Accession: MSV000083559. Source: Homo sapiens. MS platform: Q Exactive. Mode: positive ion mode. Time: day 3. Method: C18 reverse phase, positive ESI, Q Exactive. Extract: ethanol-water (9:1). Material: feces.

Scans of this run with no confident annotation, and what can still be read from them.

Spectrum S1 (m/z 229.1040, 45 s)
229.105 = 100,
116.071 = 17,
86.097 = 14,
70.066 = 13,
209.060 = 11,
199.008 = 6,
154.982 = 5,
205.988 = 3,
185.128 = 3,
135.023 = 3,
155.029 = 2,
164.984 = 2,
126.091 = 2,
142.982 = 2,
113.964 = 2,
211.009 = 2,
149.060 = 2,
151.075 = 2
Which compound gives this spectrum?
No annotation.

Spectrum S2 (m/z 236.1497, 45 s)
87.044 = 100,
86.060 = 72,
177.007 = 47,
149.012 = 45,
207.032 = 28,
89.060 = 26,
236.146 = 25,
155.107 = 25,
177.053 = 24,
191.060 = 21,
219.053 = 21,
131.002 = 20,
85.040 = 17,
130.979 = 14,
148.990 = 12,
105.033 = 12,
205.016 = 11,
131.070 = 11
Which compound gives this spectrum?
Tentative composition C10H22NO5+.

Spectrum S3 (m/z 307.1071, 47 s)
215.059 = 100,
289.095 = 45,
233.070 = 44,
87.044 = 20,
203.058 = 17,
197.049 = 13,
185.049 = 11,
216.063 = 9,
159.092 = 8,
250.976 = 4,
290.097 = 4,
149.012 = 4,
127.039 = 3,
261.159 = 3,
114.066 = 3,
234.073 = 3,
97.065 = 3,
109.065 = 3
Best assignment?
Low-mass fragments fit 159.092 C10H11N2+, 87.044 C4H7O2+.

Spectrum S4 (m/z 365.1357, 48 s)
365.138 = 100 <precursor>,
167.071 = 79 <C9H11O3+>,
200.070 = 29,
140.068 = 14,
168.074 = 11,
244.815 = 8,
203.054 = 8,
57.070 = 8 <C4H9+>,
305.100 = 7,
86.097 = 6,
80.052 = 5
Which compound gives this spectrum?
Tentative composition C20H22NaO5+. This scan alone may not settle the call.

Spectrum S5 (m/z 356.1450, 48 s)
116.071 = 100 <C5H10NO2+>,
84.045 = 18 <C4H6NO+>,
70.065 = 16 <C4H8N+>,
195.076 = 8 <C9H11N2O3+>,
117.074 = 5,
241.082 = 5 <C10H13N2O5+>,
213.087 = 5 <C9H13N2O4+>,
89.060 = 5 <C4H9O2+>,
140.068 = 4,
73.029 = 4 <C3H5O2+>,
167.082 = 3,
102.055 = 3,
129.066 = 3
Which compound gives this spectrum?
C15H22N3O7+; most likely C15H21N3O7 as [M+H]+. No structure assigned.
Ranked candidates: 18% Glu-Glu-Pro, NC(CCC(=O)O)C(=O)NC(CCC(=O)O)C(=O)N1CCCC1C(=O)O as [M+H-H2O]+; 13% O=C(O)CCC(NC(=O)C1CCC(=O)N1)C(=O)N1CCCC1C(=O)O as [M+H]+ (in silico); 69% something else

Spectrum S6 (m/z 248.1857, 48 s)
215.089 = 100,
116.071 = 30,
185.117 = 29 <C10H17O3+ (C2H9NO lost)>,
167.107 = 27 <C10H15O2+ (C2H11NO2 lost)>,
86.097 = 24,
104.053 = 24,
155.107 = 21 <C9H15O2+ (C3H11NO2 lost)>,
97.065 = 18 <C6H9O+>,
184.097 = 18,
109.065 = 16 <C7H9O+>,
201.123 = 15,
85.065 = 13 <C5H9O+>,
127.075 = 12 <C7H11O2+>,
132.102 = 11,
56.050 = 11,
124.087 = 10,
161.096 = 10,
88.040 = 10
Annotation?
Tentative composition C12H26NO4+.

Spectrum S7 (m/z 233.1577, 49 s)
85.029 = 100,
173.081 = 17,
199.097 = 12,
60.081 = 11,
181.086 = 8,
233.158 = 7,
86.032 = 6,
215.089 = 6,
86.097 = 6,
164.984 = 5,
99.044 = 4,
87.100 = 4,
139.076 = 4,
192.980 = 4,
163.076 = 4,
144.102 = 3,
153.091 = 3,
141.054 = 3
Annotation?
The ion is C11H22NO4+. What was isolated is the M+1 isotope of that ion.

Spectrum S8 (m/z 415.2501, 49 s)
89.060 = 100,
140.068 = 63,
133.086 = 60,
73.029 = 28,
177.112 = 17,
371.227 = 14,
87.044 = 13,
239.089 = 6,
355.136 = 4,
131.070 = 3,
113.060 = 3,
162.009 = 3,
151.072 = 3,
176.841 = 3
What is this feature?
Low-mass fragments fit 89.060 C4H9O2+, 87.044 C4H7O2+, 73.029 C3H5O2+. Commonly read as 89.060 (polyethylene glycol unit), though other structures fit.

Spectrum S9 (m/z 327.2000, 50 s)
89.060 = 100 <C4H9O2+ from *CCOCCO>,
133.086 = 52 <C6H13O3+ from *CCOCCOCCO>,
116.071 = 18,
283.175 = 17 <C12H27O7+ (C2H4O lost)>,
140.068 = 13,
177.112 = 12 <C8H17O4+ from *CCOCCOCCOCCO>,
73.029 = 10 <C3H5O2+>,
87.044 = 8 <C4H7O2+>,
293.087 = 7,
226.039 = 4,
327.201 = 4 <precursor>,
70.065 = 4,
201.040 = 2,
134.089 = 2
Identity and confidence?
[M+H]+ of C14H30O8, probably heptaethylene glycol, OCCOCCOCCOCCOCCOCCOCCO.
Ranked candidates for C14H30O8 [M+H]+: 80% heptaethylene glycol, OCCOCCOCCOCCOCCOCCOCCO; 20% something else

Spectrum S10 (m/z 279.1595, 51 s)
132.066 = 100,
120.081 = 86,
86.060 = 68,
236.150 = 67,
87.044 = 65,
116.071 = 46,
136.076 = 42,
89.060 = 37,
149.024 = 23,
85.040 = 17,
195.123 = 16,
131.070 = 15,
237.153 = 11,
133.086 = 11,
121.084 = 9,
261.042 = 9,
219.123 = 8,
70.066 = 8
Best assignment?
Low-mass fragments fit 120.081 C8H10N+, 116.071 C5H10NO2+, 89.060 C4H9O2+, 87.044 C4H7O2+, 86.060 C4H8NO+, 85.040 C3H5N2O+, 70.066 C4H8N+. Commonly read as 120.081 (phenylalanine immonium), 89.060 (polyethylene glycol unit), though other structures fit.

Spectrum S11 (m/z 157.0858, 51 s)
97.065 = 100 <C6H9O+ (C2H4O2 lost)>,
125.003 = 26,
139.075 = 18 <C8H11O2+ (H2O lost)>,
111.081 = 16 <C7H11O+ (CH2O2 lost)>,
157.086 = 15 <precursor>,
106.992 = 14,
97.008 = 8,
98.068 = 7,
55.018 = 5 <C3H3O+>,
87.044 = 4,
97.029 = 4,
111.968 = 3,
93.070 = 3,
78.997 = 3,
69.070 = 3
Identity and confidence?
C8H13O3+; most likely C8H12O3 as [M+H]+. No structure assigned.
Ranked candidates for C8H12O3 [M+H]+: 14% 6-(2-oxopropyl)oxan-2-one, CC(=O)CC1CCCC(=O)O1; 8% 5-butanoyloxolan-2-one, CCCC(=O)C1CCC(=O)O1; 4% 3-(3-oxobutyl)oxolan-2-one, CC(=O)CCC1CCOC1=O; 74% something else

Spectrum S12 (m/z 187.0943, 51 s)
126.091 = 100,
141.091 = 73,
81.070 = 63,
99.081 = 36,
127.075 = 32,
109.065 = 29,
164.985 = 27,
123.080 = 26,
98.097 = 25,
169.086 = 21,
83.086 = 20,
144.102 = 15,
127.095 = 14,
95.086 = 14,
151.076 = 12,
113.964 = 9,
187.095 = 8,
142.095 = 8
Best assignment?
Unknown.

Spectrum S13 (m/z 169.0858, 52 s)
141.091 = 100 <C8H13O2+ (CO lost)>,
109.065 = 75 <C7H9O+ (C2H4O2 lost)>,
123.080 = 69 <C8H11O+ (CH2O2 lost)>,
81.070 = 52 <C6H9+ (C3H4O3 lost)>,
137.023 = 39,
141.055 = 37 <C7H9O3+ (C2H4 lost)>,
95.086 = 36 <C7H11+ (C2H2O3 lost)>,
126.091 = 30,
99.080 = 26 <C6H11O+ (C3H2O2 lost)>,
151.076 = 24 <C9H11O2+ (H2O lost)>,
146.974 = 23,
111.044 = 22 <C6H7O2+ (C3H6O lost)>,
169.086 = 21 <precursor>,
97.065 = 17 <C6H9O+ (C3H4O2 lost)>,
127.075 = 17 <C7H11O2+ (C2H2O lost)>,
109.029 = 17 <C6H5O2+ (C3H8O lost)>,
127.039 = 15 <C6H7O3+ (C3H6 lost)>,
99.044 = 12 <C5H7O2+ (C4H6O lost)>
What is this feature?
C9H13O3+; most likely C9H12O3 as [M+H]+. No structure assigned.
Ranked candidates for C9H12O3 [M+H]+: 24% 8-oxaspiro[4.5]decane-7,9-dione, O=C1CC2(CCCC2)CC(=O)O1; 8% Epoxyoxophorone, CC1(C)CC(=O)C2OC2(C)C1=O; 3% 3-but-1-enyl-3-methyloxolane-2,5-dione, CCC=CC1(C)CC(=O)OC1=O; 65% something else

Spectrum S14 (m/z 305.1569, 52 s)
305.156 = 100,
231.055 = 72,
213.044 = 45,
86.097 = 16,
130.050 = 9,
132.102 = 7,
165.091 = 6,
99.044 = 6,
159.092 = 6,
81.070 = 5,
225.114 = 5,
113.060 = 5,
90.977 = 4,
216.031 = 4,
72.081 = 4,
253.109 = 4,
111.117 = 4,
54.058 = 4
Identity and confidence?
Low-mass fragments fit 130.050 C5H8NO3+, 113.060 C6H9O2+, 111.117 C8H15+, 99.044 C5H7O2+, 86.097 C5H12N+, 81.070 C6H9+, 72.081 C4H10N+. Commonly read as 86.097 (leucine or isoleucine immonium), though other structures fit.

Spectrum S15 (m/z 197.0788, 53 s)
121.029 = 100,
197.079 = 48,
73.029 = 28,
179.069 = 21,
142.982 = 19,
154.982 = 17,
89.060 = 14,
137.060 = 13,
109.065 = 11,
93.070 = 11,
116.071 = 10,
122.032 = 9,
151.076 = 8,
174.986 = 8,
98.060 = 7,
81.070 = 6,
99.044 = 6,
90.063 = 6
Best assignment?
Tentative composition C8H14NaO4+. This scan alone may not settle the call.

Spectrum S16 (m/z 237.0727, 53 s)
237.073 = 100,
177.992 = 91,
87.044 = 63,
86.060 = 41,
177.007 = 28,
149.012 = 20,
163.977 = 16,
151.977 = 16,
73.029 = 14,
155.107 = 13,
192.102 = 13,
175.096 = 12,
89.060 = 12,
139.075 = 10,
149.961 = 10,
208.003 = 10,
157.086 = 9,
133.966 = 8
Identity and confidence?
Tentative composition C10H14NaO5+. This scan alone may not settle the call. Much of the strong signal is not assigned to this ion.

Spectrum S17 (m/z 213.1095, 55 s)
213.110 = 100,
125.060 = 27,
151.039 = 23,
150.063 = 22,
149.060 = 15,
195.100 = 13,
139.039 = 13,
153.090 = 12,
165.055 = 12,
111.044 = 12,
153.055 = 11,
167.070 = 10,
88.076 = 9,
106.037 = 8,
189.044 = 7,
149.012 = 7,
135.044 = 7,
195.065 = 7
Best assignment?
Tentative composition C9H18NaO4+. This spectrum alone may not be enough to confirm it.

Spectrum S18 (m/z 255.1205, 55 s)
255.120 = 100 <precursor>,
87.044 = 21 <C4H7O2+>,
89.060 = 19 <C4H9O2+>,
239.149 = 15,
133.086 = 12 <C6H13O3+>,
114.067 = 4,
149.059 = 4 <C9H9O2+>,
195.099 = 4 <C9H16NaO3+ (C2H4O2 lost)>,
210.123 = 3,
131.070 = 3 <C6H11O3+>,
123.055 = 2,
83.086 = 2 <C6H11+>,
69.070 = 1 <C5H9+>,
213.923 = 1,
213.043 = 1,
163.075 = 1 <C10H11O2+ (CH9NaO3 lost)>,
151.096 = 1 <C6H15O4+>,
219.122 = 1 <C10H19O5+ (CHNa lost)>
Identity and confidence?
C11H20NaO5+; most likely C11H20O5 as [M+Na]+. No structure assigned. This scan alone may not settle the call.

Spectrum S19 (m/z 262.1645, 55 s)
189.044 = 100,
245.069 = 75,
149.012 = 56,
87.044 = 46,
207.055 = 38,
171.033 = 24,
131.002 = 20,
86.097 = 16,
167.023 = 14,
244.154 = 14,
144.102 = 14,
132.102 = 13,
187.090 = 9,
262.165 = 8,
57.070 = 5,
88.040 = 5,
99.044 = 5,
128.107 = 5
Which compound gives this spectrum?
The ion is C12H24NO5+. This scan alone may not settle the call. Much of the strong signal is not assigned to this ion.

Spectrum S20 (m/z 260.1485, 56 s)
84.081 = 100 <C5H10N+>,
130.086 = 65 <C6H12NO2+>,
149.012 = 37,
74.097 = 37 <C4H12N+>,
57.070 = 31 <C4H9+>,
214.144 = 30 <C11H20NO3+ (CH2O2 lost)>,
196.170 = 30,
223.049 = 28,
187.090 = 23,
86.097 = 18 <C5H12N+>,
97.065 = 12 <C6H9O+>,
260.150 = 11 <precursor>,
95.049 = 11 <C6H7O+>,
242.175 = 10,
83.049 = 10 <C5H7O+>,
196.133 = 10 <C11H18NO2+ (CH2O2 + H2O lost)>,
155.070 = 10 <C8H11O3+>,
149.023 = 9
Identity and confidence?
C12H22NO5+; most likely C12H21NO5 as [M+H]+. No structure assigned.

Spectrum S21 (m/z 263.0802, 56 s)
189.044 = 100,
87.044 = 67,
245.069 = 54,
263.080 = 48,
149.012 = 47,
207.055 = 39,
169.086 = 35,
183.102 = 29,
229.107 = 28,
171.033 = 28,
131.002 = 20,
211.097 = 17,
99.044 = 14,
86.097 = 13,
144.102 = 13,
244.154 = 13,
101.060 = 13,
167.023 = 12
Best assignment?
Precursor loses H2O to 245.069. Low-mass fragments fit 144.102 C7H14NO2+, 87.044 C4H7O2+, 86.097 C5H12N+.

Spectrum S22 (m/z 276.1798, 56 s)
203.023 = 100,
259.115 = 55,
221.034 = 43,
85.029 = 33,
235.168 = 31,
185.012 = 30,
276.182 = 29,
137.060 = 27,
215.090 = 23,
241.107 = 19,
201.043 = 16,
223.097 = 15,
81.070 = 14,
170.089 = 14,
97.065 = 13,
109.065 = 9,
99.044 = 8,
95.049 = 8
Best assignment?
Tentative composition C13H26NO5+. This scan alone may not settle the call. Much of the strong signal is not assigned to this ion.

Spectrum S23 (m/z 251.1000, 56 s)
251.100 = 100 <precursor>,
137.046 = 33,
206.118 = 19,
97.065 = 18 <C6H9O+>,
141.091 = 13 <C8H13O2+>,
209.078 = 13 <C9H14NaO4+ (CH2N2 lost)>,
197.117 = 10,
104.107 = 8 <C5H14NO+>,
215.128 = 8,
155.107 = 5 <C9H15O2+ (CHN2NaO2 lost)>,
81.070 = 4 <C6H9+>,
127.112 = 4 <C8H15O+>,
188.107 = 4,
123.081 = 3 <C8H11O+>,
109.065 = 3 <C7H9O+>,
191.069 = 3 <C9H12NaO3+ (CH4N2O lost)>,
69.070 = 3 <C5H9+>,
149.096 = 3
Identity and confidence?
Tentative composition C10H16N2NaO4+. Another ion of the same compound would help confirm this.

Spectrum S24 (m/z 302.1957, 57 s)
102.091 = 100 <C5H12NO+>,
302.196 = 72 <precursor>,
151.039 = 21 <C8H7O3+>,
123.117 = 21 <C9H15+>,
89.024 = 18 <C3H5O3+>,
137.060 = 16 <C8H9O2+>,
85.029 = 13 <C4H5O2+>,
86.097 = 12 <C5H12N+>,
81.070 = 10 <C6H9+>,
62.061 = 8 <C2H8NO+>,
185.165 = 8,
123.044 = 8 <C7H7O2+>,
72.081 = 7 <C4H10N+>,
89.060 = 6 <C4H9O2+>,
95.086 = 6 <C7H11+>,
139.039 = 3,
284.179 = 3,
123.081 = 3
Best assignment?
Tentatively CC1(C)CC(OC(=O)CCC(=O)O)CC(C)(C)N1CCO (C15H27NO5, [M+H]+).
Ranked candidates for C15H27NO5 [M+H]+: 68% CC1(C)CC(OC(=O)CCC(=O)O)CC(C)(C)N1CCO; 32% something else

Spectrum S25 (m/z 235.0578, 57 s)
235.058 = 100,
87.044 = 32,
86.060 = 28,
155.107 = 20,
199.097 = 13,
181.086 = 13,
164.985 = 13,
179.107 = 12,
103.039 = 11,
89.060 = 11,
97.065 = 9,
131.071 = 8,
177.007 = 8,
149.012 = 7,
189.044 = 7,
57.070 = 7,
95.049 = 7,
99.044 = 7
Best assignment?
Tentative composition C10H12NaO5+. Another ion of the same compound would help confirm this.
